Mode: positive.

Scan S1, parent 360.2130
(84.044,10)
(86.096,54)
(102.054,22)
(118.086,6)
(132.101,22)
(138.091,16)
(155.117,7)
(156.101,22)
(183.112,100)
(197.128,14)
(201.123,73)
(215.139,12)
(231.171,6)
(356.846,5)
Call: Tentatively Glu-Val-Leu, CC(C)CC(NC(=O)C(NC(=O)C(N)CCC(=O)O)C(C)C)C(=O)O or a related isomer (C16H29N3O6, [M+H]+). Estimated probability 0.51. Observed at 7.2 min.
Structure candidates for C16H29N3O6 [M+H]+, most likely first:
Glu-Val-Leu, CC(C)CC(NC(=O)C(NC(=O)C(N)CCC(=O)O)C(C)C)C(=O)O (0.32)
Glu-Val-Ile, CCC(C)C(NC(=O)C(NC(=O)C(N)CCC(=O)O)C(C)C)C(=O)O (0.11)
something else (0.57)
Annotated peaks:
84.044 C4H6NO+
86.096 C5H12N+
102.054 C4H8NO2+
118.086 C5H12NO2+
132.101 C6H14NO2+
138.091 C8H12NO+
155.117 C8H15N2O+
156.101 C8H14NO2+
183.112 C9H15N2O2+
197.128 C10H17N2O2+
201.123 C9H17N2O3+
215.139 C10H19N2O3+

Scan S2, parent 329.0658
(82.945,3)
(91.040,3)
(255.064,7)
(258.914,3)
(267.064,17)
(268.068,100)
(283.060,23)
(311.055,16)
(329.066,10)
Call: Best ion formula, uncertain: C17H13O7+. Some main peaks are unassigned, so the spectrum may be mixed. Observed at 7.3 min.

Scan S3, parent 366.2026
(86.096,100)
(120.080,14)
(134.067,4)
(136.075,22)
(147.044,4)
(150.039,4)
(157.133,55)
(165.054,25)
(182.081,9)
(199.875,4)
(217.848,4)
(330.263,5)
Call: Tentatively Ala-Ile-Tyr, CCC(C)C(NC(=O)C(C)N)C(=O)NC(Cc1ccc(O)cc1)C(=O)O or a related isomer (C18H27N3O5, [M+H]+). Class: Polypeptides. Estimated probability 0.52. Observed at 7.5 min.
Structure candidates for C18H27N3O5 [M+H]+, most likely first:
Ile-Ala-Tyr, CCC(C)C(N)C(=O)NC(C)C(=O)NC(Cc1ccc(O)cc1)C(=O)O (0.17)
Ala-Ile-Tyr, CCC(C)C(NC(=O)C(C)N)C(=O)NC(Cc1ccc(O)cc1)C(=O)O (0.10)
Leu-Ala-Tyr, CC(C)CC(N)C(=O)NC(C)C(=O)NC(Cc1ccc(O)cc1)C(=O)O (0.06)
something else (0.67)
Annotated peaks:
86.096 C5H12N+
120.080 C8H10N+
136.075 C8H10NO+
147.044 C9H7O2+
150.039 C4H8NO5+
157.133 C8H17N2O+
165.054 C9H9O3+
182.081 C9H12NO3+

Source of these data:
Sample origin: Sorghum bicolor
MS platform: Orbitrap Fusion
Method: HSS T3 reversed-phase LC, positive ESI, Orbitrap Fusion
Strain: accession PI56
Material: root
Title: Sorghum Root Metabolomics
MassIVE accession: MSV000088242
